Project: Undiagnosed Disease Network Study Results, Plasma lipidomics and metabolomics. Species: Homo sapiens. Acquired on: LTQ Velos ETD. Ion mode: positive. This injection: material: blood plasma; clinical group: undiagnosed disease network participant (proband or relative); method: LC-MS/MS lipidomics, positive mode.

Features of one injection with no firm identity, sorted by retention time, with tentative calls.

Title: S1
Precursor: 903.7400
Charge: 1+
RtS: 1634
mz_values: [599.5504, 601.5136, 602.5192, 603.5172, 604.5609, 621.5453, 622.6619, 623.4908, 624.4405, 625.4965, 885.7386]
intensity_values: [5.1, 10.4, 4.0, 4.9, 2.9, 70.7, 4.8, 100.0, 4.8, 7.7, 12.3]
The ion is C57H100NaO6+. This scan alone may not settle the call.

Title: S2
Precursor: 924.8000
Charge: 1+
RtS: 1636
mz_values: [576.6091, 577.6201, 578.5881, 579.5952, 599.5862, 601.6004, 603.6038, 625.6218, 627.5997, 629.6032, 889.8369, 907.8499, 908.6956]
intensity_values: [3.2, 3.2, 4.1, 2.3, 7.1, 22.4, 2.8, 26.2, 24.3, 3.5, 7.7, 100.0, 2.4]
Best ion formula, uncertain: C59H106NO6+. This scan alone may not settle the call. Some main peaks are unassigned, so the spectrum may be mixed.

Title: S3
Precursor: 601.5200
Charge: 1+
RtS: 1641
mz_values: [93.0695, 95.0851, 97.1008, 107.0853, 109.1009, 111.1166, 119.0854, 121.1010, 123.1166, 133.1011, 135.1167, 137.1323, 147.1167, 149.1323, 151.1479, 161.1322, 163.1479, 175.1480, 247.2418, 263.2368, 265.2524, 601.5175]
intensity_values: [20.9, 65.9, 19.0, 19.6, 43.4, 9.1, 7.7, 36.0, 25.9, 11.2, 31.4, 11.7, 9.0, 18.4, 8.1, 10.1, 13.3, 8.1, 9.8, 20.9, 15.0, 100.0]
C39H69O4+; most likely C39H70O5 as [M+H-H2O]+. No structure assigned. Estimated probability 0.84.
Assigned peaks: m/z 601.5175 precursor; m/z 265.2524 C18H33O+; m/z 263.2368 C18H31O+; m/z 247.2418 C18H31+; m/z 175.1480 C13H19+; m/z 163.1479 C12H19+; m/z 161.1322 C12H17+; m/z 151.1479 C11H19+; m/z 149.1323 C11H17+; m/z 147.1167 C11H15+; m/z 137.1323 C10H17+; m/z 135.1167 C10H15+; m/z 133.1011 C10H13+; m/z 123.1166 C9H15+; m/z 121.1010 C9H13+; m/z 119.0854 C9H11+; m/z 111.1166 C8H15+; m/z 109.1009 C8H13+; m/z 107.0853 C8H11+; m/z 97.1008 C7H13+; m/z 95.0851 C7H11+; m/z 93.0695 C7H9+

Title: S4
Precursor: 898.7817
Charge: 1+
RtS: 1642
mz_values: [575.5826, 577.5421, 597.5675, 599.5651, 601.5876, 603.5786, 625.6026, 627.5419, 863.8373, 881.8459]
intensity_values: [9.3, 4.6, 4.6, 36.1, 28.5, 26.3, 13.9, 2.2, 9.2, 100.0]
Best ion formula, uncertain: C57H104NO6+. This scan alone may not settle the call.

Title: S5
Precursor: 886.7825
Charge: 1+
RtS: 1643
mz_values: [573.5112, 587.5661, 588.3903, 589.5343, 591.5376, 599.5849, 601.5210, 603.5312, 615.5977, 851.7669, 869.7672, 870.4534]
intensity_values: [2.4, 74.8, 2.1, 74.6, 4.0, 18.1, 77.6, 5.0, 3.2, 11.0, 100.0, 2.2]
The ion is C56H104NO6+. This scan alone may not settle the call.

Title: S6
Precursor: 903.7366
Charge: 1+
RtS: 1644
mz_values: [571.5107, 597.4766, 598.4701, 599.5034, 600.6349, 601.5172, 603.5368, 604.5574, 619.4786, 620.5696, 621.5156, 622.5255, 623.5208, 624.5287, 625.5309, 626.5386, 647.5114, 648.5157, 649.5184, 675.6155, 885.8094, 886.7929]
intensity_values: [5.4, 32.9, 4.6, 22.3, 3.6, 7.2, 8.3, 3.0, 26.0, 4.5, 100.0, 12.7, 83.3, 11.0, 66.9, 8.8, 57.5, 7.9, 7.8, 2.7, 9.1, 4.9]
The ion is C57H100NaO6+. This scan alone may not settle the call.

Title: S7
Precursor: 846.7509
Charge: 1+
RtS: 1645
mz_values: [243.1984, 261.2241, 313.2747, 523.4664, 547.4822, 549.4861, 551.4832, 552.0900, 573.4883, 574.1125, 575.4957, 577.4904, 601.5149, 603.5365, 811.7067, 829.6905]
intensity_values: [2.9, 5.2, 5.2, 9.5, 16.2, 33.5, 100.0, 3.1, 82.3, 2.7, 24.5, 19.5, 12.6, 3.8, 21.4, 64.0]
The ion is C53H100NO6+. This scan alone may not settle the call.

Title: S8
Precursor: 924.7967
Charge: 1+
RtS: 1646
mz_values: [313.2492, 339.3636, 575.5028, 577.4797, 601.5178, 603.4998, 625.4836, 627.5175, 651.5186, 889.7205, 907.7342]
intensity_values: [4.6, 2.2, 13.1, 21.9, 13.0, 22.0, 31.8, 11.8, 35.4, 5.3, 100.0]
Best ion formula, uncertain: C59H106NO6+. This scan alone may not settle the call.

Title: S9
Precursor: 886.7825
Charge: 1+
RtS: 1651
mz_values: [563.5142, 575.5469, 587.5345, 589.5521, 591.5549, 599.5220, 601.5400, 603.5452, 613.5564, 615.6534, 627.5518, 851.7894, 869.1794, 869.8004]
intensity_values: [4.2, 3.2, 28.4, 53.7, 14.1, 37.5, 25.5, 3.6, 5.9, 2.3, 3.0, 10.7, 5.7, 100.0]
The ion is C56H104NO6+.

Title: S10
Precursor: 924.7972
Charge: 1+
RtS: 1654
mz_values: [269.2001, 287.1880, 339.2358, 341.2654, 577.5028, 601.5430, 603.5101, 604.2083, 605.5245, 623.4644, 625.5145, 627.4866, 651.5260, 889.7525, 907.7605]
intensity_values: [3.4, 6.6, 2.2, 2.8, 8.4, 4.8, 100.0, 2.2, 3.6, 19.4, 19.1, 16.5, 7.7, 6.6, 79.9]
The ion is C59H106NO6+. This scan alone may not settle the call. Some main peaks are unassigned, so the spectrum may be mixed.

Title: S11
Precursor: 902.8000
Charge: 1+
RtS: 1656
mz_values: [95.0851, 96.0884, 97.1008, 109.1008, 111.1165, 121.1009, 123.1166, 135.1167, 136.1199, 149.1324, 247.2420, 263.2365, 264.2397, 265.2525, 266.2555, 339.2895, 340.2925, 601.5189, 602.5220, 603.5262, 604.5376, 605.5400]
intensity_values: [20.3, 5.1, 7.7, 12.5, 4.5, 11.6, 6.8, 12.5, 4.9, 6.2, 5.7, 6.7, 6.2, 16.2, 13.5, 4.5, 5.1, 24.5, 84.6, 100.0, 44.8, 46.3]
By mass alone: 149.1324 C11H17+, 135.1167 C10H15+, 123.1166 C9H15+, 121.1009 C9H13+, 109.1008 C8H13+, 97.1008 C7H13+, 95.0851 C7H11+.

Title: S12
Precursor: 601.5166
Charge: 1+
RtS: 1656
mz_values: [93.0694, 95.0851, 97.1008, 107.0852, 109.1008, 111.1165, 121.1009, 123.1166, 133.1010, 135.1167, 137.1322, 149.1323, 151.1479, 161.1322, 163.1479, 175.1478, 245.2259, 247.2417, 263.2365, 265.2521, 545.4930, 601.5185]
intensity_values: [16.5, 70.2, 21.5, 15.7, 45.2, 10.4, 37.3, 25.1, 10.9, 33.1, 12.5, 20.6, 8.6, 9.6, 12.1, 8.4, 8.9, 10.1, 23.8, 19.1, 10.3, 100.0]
Best ion formula, uncertain: C39H69O4+. Estimated probability 0.85.
Assigned peaks: m/z 601.5185 precursor; m/z 545.4930 C36H65O3+ (C3H4O lost); m/z 265.2521 C18H33O+; m/z 263.2365 C18H31O+; m/z 247.2417 C18H31+; m/z 245.2259 C18H29+; m/z 175.1478 C13H19+; m/z 163.1479 C12H19+; m/z 161.1322 C12H17+; m/z 151.1479 C11H19+; m/z 149.1323 C11H17+; m/z 137.1322 C10H17+; m/z 135.1167 C10H15+; m/z 133.1010 C10H13+; m/z 123.1166 C9H15+; m/z 121.1009 C9H13+; m/z 111.1165 C8H15+; m/z 109.1008 C8H13+; m/z 107.0852 C8H11+; m/z 97.1008 C7H13+; m/z 95.0851 C7H11+; m/z 93.0694 C7H9+

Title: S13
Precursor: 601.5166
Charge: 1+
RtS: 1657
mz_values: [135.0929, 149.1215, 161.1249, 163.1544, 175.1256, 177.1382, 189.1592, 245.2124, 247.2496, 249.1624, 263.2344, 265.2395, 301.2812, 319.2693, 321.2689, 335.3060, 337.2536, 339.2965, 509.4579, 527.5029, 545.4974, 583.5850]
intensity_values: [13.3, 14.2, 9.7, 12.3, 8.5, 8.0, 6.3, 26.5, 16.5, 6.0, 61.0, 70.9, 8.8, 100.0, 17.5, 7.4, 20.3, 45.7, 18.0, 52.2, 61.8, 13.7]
Best ion formula, uncertain: C39H69O4+.

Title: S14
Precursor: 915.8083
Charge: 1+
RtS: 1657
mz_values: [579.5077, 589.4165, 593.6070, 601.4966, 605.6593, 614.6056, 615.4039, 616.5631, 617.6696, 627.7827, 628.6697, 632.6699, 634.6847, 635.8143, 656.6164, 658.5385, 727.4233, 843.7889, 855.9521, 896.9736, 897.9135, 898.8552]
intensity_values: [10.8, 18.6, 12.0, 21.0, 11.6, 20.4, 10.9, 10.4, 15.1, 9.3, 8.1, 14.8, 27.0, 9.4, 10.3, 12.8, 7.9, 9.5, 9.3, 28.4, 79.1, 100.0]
Best ion formula, uncertain: C57H107N2O6+. Another ion of the same compound would help confirm this.

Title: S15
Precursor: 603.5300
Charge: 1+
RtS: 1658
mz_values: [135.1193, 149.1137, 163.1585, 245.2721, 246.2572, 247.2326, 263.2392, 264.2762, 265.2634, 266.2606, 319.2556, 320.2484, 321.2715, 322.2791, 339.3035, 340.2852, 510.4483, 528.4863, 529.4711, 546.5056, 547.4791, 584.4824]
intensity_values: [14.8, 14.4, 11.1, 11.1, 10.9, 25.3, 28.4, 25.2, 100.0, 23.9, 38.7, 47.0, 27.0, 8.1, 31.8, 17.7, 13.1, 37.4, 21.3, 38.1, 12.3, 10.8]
The ion is C39H71O4+. This scan alone may not settle the call.

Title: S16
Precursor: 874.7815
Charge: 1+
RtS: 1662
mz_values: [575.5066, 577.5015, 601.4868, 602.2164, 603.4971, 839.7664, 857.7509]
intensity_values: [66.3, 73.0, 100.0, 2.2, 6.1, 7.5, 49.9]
Best ion formula, uncertain: C55H104NO6+.

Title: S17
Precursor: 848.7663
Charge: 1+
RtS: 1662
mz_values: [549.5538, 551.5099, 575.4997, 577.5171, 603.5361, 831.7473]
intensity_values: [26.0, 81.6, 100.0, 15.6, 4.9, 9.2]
The ion is C53H102NO6+.

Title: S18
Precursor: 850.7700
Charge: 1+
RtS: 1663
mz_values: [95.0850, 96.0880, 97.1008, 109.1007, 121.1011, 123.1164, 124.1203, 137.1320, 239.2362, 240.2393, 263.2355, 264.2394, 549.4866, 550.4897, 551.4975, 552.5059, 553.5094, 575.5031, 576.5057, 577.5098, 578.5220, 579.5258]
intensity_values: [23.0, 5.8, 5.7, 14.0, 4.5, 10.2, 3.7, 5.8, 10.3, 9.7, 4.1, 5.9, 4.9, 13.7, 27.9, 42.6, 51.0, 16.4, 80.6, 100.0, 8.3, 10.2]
By mass alone: 137.1320 C10H17+, 123.1164 C9H15+, 109.1007 C8H13+, 97.1008 C7H13+, 95.0850 C7H11+.

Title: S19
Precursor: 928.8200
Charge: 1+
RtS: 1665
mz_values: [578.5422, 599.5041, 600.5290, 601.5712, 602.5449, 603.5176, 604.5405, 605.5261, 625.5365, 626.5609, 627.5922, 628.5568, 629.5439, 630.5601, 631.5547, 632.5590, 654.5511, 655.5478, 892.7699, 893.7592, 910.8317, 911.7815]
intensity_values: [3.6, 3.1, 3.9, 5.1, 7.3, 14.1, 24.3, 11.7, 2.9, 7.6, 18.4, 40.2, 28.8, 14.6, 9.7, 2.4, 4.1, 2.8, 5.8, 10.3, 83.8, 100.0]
Best ion formula, uncertain: C59H108NO6+. The selected precursor is its M+2 isotope peak.

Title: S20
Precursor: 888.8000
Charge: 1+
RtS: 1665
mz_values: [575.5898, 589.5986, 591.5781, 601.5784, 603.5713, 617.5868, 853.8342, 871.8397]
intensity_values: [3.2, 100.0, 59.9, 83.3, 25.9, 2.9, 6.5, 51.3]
Best ion formula, uncertain: C56H106NO6+.

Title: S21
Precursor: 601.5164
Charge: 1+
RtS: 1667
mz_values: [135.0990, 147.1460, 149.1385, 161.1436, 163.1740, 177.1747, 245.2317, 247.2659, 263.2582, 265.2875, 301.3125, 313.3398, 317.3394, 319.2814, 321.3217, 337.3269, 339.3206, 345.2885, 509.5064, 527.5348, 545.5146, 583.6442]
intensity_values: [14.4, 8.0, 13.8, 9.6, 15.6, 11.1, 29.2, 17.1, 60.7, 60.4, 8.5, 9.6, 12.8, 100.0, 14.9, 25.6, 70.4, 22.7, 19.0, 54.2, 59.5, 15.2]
Best ion formula, uncertain: C39H69O4+.

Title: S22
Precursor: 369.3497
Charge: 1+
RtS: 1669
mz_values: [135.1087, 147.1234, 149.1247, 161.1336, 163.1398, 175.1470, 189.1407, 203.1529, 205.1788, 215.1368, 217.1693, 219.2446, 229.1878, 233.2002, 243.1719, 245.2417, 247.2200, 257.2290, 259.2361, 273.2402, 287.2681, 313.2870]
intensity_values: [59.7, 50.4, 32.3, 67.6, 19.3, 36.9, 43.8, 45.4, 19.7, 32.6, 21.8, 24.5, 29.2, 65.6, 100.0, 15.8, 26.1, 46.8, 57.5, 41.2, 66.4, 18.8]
The ion is C27H45+. This scan alone may not settle the call. Some main peaks are unassigned, so the spectrum may be mixed.
